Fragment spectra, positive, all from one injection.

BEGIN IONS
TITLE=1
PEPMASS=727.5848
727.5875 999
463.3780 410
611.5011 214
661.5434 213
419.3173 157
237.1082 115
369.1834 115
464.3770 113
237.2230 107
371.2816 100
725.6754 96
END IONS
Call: Best ion formula, uncertain: C44H80NaO6+. This scan alone may not settle the call. RT = 542 s

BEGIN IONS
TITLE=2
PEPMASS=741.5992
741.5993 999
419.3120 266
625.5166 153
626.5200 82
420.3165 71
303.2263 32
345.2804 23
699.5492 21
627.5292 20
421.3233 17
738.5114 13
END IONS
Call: Best ion formula, uncertain: C47H81O6+. This scan alone may not settle the call. RT = 561 s

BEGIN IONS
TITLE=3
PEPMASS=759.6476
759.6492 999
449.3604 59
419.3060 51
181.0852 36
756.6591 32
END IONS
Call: Best ion formula, uncertain: C46H88NaO6+. RT = 573 s.
Peak formulas, by exact mass: m/z 759.6492 C46H88NaO6+ (precursor) | m/z 181.0852 C10H13O3+

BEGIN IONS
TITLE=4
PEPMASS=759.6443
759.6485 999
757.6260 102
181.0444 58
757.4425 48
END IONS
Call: Best ion formula, uncertain: C46H88NaO6+. This scan alone may not settle the call. RT = 641 s

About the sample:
Mass spectrometer: maXis
Sample metadata: run type: standard; method: LC-MS/MS, maXis Q-ToF, positive mode; material: synthetic acyl ester mixture with fatty acid C6:0
Study: Synthetic mixtures of acyl esters
Tags: acyl esters, lipid
